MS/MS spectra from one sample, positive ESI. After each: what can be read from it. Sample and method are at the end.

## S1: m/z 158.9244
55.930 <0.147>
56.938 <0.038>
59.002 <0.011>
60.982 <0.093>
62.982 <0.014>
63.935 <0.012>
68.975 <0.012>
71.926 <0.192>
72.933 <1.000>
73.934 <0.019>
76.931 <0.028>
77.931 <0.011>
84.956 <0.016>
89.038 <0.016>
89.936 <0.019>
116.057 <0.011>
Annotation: Reads as inorganic or metal-containing ion. tR 13.3 min.

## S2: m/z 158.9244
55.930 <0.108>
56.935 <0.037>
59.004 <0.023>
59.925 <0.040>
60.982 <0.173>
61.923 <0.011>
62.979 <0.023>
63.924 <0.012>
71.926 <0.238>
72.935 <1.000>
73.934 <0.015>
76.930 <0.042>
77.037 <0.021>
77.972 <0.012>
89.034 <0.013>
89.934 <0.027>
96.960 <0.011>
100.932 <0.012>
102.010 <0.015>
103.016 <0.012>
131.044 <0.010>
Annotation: Reads as inorganic or metal-containing ion. tR 13.2 min.

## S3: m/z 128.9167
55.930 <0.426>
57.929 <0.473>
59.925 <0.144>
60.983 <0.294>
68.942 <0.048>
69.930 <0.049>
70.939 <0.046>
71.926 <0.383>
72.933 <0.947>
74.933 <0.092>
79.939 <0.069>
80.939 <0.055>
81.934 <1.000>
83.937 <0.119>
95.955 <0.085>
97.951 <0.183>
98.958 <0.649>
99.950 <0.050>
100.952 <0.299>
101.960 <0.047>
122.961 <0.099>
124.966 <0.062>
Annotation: Reads as inorganic or metal-containing ion. tR 13.2 min.

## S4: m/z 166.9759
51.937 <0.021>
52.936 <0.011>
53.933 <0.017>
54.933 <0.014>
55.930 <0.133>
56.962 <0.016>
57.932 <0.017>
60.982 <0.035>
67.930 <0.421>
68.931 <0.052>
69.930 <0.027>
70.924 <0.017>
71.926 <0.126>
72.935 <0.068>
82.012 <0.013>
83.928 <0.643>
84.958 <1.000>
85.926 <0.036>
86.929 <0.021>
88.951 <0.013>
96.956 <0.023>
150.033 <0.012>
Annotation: Reads as inorganic or metal-containing ion. tR 12.9 min.

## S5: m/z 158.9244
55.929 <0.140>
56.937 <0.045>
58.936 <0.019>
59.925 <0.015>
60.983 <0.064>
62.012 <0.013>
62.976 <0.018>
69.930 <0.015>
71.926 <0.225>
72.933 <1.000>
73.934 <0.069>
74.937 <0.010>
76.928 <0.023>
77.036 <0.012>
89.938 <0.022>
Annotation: Reads as inorganic or metal-containing ion. tR 13.3 min.

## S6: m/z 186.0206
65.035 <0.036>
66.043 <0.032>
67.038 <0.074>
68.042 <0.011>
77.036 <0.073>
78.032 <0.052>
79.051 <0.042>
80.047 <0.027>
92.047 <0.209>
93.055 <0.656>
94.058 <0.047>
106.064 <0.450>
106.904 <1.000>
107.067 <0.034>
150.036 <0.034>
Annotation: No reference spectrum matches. Formula: undetermined. Precursor loses SO3 to 106.064. tR 11.4 min.

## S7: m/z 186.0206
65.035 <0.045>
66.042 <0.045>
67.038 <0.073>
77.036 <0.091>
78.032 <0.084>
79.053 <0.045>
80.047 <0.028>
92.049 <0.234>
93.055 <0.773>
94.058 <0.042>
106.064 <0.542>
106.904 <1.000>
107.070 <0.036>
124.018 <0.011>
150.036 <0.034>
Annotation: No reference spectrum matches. Formula: undetermined. Precursor loses SO3 to 106.064. tR 11.4 min.

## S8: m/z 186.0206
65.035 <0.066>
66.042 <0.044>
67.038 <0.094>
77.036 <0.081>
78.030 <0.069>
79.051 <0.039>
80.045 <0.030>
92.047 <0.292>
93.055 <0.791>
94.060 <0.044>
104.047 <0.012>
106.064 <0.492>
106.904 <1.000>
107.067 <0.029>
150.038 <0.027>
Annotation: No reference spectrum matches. Formula: undetermined. Precursor loses SO3 to 106.064. tR 11.2 min.

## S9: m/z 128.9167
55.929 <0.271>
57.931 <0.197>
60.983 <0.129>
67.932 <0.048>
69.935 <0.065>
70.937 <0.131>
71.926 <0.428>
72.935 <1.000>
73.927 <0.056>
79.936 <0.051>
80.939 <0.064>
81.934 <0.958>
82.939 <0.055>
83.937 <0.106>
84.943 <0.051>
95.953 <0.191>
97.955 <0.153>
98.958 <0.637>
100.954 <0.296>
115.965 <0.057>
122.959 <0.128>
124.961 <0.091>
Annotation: Reads as inorganic or metal-containing ion. tR 13.2 min.

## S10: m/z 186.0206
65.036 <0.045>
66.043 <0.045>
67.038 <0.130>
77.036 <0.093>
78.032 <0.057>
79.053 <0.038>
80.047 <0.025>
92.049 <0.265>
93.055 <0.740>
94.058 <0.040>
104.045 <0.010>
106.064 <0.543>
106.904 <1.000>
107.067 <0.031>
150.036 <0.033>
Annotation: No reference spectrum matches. Formula: undetermined. Precursor loses SO3 to 106.064. tR 11.3 min.

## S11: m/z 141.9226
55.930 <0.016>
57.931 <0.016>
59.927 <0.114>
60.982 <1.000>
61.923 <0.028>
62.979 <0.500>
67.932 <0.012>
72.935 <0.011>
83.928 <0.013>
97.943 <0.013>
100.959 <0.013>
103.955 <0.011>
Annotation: Reads as inorganic or metal-containing ion. tR 13.0 min.

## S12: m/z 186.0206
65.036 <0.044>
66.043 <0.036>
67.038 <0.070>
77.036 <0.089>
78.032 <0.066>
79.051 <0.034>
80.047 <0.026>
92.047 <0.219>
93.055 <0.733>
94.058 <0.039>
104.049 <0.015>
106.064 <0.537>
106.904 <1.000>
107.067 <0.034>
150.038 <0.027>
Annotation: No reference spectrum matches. Formula: undetermined. Precursor loses SO3 to 106.064. tR 11.2 min.

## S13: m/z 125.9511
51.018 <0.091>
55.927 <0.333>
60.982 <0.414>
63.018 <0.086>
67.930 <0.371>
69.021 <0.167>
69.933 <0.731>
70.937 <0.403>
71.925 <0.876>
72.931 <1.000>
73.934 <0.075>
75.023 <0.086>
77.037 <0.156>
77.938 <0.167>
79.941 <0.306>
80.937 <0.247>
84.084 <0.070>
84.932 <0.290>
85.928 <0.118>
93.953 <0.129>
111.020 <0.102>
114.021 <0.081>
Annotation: Reads as inorganic or metal-containing ion. A better scan would help confirm this. tR 13.0 min.

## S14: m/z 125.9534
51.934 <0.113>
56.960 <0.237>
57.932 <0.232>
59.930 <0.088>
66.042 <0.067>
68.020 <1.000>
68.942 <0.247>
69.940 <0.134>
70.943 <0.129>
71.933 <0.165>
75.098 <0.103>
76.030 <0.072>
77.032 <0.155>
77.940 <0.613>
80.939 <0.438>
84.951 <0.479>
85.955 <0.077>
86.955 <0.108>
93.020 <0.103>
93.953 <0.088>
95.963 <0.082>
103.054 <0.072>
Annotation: Reads as inorganic or metal-containing ion. A better scan would help confirm this. tR 12.7 min.

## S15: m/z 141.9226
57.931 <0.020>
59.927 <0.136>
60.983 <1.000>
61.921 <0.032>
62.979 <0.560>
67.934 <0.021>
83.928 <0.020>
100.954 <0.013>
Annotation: Reads as inorganic or metal-containing ion. tR 13.0 min.

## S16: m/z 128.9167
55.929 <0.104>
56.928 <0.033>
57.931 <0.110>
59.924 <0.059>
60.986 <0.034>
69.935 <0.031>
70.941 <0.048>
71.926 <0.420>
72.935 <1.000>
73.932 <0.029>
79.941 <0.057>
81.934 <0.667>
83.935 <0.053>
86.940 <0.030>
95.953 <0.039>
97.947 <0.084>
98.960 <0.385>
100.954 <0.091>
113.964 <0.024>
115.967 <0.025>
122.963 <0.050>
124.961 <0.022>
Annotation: Reads as inorganic or metal-containing ion. tR 13.3 min.

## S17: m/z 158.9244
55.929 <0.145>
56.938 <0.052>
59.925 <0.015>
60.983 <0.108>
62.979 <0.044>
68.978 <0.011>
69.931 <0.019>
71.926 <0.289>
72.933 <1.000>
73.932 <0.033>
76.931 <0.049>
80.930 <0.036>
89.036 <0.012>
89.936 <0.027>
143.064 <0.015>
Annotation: Reads as inorganic or metal-containing ion. tR 13.2 min.

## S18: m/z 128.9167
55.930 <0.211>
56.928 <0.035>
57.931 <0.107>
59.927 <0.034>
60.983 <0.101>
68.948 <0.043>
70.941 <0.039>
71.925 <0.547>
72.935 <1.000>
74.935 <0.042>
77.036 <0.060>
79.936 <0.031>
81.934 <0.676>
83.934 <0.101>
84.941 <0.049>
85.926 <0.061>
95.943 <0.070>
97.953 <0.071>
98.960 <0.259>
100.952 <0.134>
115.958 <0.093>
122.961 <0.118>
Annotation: Reads as inorganic or metal-containing ion. tR 13.4 min.

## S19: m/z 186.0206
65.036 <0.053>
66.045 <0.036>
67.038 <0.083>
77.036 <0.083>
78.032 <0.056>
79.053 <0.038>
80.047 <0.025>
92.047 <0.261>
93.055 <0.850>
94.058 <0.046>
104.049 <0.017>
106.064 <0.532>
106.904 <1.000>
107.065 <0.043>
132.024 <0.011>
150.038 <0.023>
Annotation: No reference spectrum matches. Formula: undetermined. Precursor loses SO3 to 106.064. tR 11.3 min.

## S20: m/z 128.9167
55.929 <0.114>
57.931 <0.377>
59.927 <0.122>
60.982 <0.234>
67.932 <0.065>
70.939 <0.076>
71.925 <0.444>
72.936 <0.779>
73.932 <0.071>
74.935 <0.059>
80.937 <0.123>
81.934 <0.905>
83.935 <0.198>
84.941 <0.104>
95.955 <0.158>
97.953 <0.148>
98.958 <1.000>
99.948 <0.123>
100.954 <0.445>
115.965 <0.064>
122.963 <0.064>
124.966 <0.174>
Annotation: Reads as inorganic or metal-containing ion. A better scan would help confirm this. tR 13.1 min.

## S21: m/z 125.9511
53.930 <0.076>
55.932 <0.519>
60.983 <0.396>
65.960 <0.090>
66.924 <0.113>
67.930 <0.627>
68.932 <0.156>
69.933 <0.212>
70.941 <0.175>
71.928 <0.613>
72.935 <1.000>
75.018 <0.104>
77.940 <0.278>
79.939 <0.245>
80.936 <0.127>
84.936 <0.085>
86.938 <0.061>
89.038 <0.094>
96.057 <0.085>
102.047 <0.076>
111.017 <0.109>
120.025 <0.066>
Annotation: Reads as inorganic or metal-containing ion. A better scan would help confirm this. tR 13.1 min.

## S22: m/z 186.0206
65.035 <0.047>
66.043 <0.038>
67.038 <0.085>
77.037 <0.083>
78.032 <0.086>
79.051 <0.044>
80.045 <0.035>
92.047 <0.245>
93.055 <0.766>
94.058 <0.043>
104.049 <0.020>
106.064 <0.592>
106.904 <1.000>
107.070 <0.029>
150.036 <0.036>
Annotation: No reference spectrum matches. Formula: undetermined. Precursor loses SO3 to 106.064. tR 11.3 min.

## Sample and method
Sample origin: Tasmannia piperita
MS platform: Xevo G2 XS Tof
Preparation in this study: Plant extract analysed by UPLC-QTOF (Xevo G2 XS) in data-dependent acquisition mode.
Sample metadata: material: plant extract
Study: Dataset Creation from GNPS Molcular Networking
